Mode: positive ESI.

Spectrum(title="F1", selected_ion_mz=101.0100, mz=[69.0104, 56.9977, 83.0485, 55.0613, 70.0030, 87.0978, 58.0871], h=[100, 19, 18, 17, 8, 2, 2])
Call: Likely inorganic or metal-containing ion. A better scan would help confirm this. Confidence 0.78. Eluted at 101 s.

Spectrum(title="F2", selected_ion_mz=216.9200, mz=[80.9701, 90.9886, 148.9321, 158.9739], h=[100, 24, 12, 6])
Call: Likely inorganic or metal-containing ion. A better scan would help confirm this. Confidence 0.78. Eluted at 105 s.

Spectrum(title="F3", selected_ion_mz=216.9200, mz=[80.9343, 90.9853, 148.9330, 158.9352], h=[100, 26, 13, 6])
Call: Likely inorganic or metal-containing ion. Confidence 0.80. Eluted at 106 s.

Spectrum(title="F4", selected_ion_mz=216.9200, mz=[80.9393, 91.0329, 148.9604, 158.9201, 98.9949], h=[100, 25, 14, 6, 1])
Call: Likely inorganic or metal-containing ion. Confidence 0.65. Eluted at 107 s.

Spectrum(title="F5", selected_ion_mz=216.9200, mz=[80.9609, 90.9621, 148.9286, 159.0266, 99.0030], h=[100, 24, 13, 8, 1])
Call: Likely inorganic or metal-containing ion. Confidence 0.80. Eluted at 108 s.

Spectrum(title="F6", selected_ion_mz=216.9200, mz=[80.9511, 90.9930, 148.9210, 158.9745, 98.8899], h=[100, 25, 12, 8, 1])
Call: Likely inorganic or metal-containing ion. A better scan would help confirm this. Confidence 0.78. Eluted at 109 s.

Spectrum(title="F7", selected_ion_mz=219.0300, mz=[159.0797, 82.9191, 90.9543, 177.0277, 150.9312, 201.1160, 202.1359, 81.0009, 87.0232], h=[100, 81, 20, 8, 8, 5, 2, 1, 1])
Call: Likely inorganic or metal-containing ion. A better scan would help confirm this. Confidence 0.78. Eluted at 109 s.

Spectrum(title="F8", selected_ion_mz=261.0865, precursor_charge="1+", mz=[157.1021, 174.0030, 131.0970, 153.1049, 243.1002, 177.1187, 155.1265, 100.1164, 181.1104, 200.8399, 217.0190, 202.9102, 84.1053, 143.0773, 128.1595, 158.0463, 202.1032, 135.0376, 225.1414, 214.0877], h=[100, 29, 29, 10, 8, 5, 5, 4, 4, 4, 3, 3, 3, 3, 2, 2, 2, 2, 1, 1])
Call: The ion is C8H18N2NaO4S+. A better scan would help confirm this. Eluted at 109 s.

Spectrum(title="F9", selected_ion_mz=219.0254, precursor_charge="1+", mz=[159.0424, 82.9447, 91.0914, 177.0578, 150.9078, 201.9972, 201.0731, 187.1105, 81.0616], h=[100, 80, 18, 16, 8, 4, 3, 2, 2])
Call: Likely inorganic or metal-containing ion. A better scan would help confirm this. Confidence 0.77. Eluted at 110 s.

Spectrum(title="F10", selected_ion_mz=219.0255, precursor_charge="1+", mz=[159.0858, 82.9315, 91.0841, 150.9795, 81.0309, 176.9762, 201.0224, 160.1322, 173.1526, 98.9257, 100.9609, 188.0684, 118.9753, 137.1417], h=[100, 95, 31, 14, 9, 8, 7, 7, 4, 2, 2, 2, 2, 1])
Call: Likely inorganic or metal-containing ion. A better scan would help confirm this. Confidence 0.77. Eluted at 111 s.

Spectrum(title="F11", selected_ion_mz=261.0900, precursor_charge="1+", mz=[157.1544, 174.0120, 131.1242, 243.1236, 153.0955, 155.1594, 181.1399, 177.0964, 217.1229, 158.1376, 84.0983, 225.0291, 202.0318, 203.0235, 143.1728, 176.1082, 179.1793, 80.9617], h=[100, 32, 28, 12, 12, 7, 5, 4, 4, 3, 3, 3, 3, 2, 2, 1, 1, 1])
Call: The ion is C8H18N2NaO4S+. A better scan would help confirm this. Much of the strong signal is not assigned to this ion. Eluted at 111 s.

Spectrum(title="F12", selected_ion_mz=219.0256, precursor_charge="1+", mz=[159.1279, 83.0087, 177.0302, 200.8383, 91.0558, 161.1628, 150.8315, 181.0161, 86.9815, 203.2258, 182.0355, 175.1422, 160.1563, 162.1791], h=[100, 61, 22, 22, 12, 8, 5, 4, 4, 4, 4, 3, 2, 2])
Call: Likely inorganic or metal-containing ion. A better scan would help confirm this. Confidence 0.77. Eluted at 112 s.

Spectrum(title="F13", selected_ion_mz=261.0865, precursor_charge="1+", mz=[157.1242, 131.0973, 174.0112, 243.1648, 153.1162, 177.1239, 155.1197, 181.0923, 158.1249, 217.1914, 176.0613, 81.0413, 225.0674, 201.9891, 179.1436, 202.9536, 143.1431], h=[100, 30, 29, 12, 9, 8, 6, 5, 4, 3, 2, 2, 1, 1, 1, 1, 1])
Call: The ion is C8H18N2NaO4S+. A better scan would help confirm this. Much of the strong signal is not assigned to this ion. Eluted at 112 s.

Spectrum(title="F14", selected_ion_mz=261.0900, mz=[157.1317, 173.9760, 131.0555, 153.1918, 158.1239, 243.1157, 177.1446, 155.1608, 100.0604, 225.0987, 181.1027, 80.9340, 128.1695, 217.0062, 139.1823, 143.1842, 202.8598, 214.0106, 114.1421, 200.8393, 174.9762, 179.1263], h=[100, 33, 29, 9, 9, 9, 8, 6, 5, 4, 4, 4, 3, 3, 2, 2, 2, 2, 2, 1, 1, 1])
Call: Ion formula probably C8H18N2NaO4S+. A better scan would help confirm this. Eluted at 113 s.

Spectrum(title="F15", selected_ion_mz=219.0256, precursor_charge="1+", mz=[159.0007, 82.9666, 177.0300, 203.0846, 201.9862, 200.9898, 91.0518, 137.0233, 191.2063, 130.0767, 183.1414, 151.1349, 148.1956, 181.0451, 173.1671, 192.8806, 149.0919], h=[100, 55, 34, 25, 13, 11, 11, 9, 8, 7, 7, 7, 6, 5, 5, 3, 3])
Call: Likely inorganic or metal-containing ion. A better scan would help confirm this. Confidence 0.78. Eluted at 113 s.

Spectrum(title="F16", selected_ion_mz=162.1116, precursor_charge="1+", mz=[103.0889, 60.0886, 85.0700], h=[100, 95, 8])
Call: The ion is C7H16NO3+. A better scan would help confirm this. Much of the strong signal is not assigned to this ion. Eluted at 114 s.

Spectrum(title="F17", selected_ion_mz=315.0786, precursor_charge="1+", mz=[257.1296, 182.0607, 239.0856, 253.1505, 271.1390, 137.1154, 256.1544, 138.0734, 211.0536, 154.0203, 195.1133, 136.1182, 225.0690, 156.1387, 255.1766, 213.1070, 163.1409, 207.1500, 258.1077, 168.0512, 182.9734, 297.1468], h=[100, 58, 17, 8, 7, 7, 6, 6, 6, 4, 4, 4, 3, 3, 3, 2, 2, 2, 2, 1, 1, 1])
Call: Ion formula probably C10H16N2NaO8+. A better scan would help confirm this. Much of the strong signal is not assigned to this ion. Eluted at 114 s.

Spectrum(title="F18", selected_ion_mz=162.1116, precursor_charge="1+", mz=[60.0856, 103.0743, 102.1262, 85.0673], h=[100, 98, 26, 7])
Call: Ion formula probably C7H16NO3+. A better scan would help confirm this. Confidence 0.80. Eluted at 114 s.
Annotated peaks: m/z 103.0743 C5H11O2+ loss of C2H5NO

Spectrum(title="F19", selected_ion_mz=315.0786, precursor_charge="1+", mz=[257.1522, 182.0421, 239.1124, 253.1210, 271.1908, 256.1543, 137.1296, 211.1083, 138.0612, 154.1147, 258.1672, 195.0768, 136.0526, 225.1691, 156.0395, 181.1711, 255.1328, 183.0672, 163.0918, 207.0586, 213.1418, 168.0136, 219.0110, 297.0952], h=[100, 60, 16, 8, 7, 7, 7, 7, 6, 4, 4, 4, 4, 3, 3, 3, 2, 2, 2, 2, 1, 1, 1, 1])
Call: Ion formula probably C10H16N2NaO8+. A better scan would help confirm this. Much of the strong signal is not assigned to this ion. Eluted at 114 s.

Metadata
Organism or sample type: Homo sapiens
Acquired on: LTQ Orbitrap Velos (Thermo Scientific)
Preparation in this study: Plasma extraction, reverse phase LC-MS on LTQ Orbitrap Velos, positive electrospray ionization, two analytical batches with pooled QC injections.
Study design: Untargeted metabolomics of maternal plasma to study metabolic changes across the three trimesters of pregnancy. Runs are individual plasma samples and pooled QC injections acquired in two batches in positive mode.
Material: maternal plasma
Study: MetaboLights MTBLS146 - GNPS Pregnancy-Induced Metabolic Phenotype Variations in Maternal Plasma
